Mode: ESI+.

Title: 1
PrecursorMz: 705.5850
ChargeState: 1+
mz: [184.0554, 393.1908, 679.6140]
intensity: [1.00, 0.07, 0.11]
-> Best ion formula, uncertain: C39H82N2O6P+. This scan alone may not settle the call. Elutes at 51.6 min.

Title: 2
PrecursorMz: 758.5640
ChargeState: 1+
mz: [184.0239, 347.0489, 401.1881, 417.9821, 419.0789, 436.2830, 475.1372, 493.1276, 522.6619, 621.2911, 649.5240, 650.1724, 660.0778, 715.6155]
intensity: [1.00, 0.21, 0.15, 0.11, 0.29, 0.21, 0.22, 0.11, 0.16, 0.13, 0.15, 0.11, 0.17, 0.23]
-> Best ion formula, uncertain: C42H81NO8P+. Elutes at 51.0 min.

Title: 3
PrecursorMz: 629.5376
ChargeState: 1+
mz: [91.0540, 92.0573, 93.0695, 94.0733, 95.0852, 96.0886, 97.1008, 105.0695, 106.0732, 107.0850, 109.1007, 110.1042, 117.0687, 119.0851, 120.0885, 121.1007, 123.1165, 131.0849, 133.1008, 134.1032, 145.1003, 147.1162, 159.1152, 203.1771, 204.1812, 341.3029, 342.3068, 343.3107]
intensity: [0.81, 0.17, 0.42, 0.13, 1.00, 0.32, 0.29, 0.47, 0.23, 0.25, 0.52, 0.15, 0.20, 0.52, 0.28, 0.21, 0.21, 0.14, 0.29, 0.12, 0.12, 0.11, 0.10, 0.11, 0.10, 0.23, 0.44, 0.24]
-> By mass alone: 147.1162 C11H15+, 145.1003 C11H13+, 133.1008 C10H13+, 131.0849 C10H11+, 123.1165 C9H15+, 121.1007 C9H13+, 119.0851 C9H11+, 109.1007 C8H13+, 107.0850 C8H11+, 105.0695 C8H9+, 97.1008 C7H13+, 95.0852 C7H11+, 93.0695 C7H9+, 91.0540 C7H7+. No confident formula. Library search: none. Elutes at 51.1 min.

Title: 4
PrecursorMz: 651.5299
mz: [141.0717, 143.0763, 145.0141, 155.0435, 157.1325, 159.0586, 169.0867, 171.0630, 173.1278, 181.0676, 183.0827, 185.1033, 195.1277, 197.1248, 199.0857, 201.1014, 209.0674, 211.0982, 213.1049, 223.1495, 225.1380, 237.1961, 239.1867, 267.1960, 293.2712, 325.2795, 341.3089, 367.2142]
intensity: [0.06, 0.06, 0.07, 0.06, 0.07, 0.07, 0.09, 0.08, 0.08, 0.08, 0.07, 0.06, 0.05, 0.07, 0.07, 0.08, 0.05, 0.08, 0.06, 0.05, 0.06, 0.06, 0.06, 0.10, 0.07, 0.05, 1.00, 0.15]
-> Ion formula C43H71O4+; adduct and structure open. This scan alone may not settle the call. Some main peaks are unassigned, so the spectrum may be mixed. Elutes at 51.0 min.

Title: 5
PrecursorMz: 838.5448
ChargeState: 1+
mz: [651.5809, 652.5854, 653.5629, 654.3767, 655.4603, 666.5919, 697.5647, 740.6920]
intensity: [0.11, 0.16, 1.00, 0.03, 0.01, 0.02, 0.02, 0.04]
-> Best ion formula, uncertain: C46H79NO10P+. What was isolated is the M+2 isotope of that ion. Elutes at 51.1 min.

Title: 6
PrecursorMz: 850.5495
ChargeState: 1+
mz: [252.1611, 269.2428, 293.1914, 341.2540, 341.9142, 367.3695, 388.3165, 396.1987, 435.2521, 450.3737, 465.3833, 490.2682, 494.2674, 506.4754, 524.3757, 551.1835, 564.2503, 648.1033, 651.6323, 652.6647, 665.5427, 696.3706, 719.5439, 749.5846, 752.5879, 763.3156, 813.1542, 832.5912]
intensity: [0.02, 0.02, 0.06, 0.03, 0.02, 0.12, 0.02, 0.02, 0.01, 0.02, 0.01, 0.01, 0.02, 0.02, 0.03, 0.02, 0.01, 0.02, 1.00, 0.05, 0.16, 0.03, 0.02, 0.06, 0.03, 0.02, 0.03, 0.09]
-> Best ion formula, uncertain: C45H82NNaO10P+. Another ion of the same compound would help confirm this. Elutes at 51.0 min.

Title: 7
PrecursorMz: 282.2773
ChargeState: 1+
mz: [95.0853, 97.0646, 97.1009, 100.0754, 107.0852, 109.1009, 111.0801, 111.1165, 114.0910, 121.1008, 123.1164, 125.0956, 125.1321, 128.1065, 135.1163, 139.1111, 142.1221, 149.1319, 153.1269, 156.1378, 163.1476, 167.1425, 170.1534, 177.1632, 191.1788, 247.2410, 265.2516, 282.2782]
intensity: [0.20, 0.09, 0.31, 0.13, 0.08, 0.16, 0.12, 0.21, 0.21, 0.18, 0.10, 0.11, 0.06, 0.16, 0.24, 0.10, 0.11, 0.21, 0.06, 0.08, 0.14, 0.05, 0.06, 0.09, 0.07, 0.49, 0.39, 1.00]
label: ["C7H11+", "C6H9O+", "C7H13+", "C5H10NO+", "C8H11+", "C8H13+", "C7H11O+", "C8H15+", "C6H12NO+", "C9H13+", "C9H15+", "C8H13O+", "C9H17+", "C7H14NO+", "C10H15+", "C9H15O+", "C8H16NO+", "C11H17+", "C10H17O+", "C9H18NO+", null, "C11H19O+", "C10H20NO+", null, null, "C18H31+", "C18H33O+", "C18H36NO+ precursor"]
-> A weak lead: FA 18:1 amide, C18H35NO, [M+H]+. Elutes at 51.2 min.

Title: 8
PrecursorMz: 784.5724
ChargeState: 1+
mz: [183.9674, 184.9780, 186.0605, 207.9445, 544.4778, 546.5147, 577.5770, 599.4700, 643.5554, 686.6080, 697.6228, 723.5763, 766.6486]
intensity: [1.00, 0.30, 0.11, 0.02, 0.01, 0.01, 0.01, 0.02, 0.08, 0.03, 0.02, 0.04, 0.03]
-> Best ion formula, uncertain: C44H81NO8P+. What was isolated is the M+2 isotope of that ion. Elutes at 51.1 min.

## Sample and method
Organism or sample type: Mus musculus
Acquired on: LTQ Orbitrap Velos
Study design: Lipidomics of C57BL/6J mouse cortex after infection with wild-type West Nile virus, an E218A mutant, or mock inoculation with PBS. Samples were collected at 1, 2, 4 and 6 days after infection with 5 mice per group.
Time: 4 days
Treatment: wild-type West Nile virus
Method: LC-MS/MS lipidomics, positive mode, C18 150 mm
Extract: MPLEx chloroform/methanol, lipid phase
Material: brain cortex
Strain: C57BL/6J
Data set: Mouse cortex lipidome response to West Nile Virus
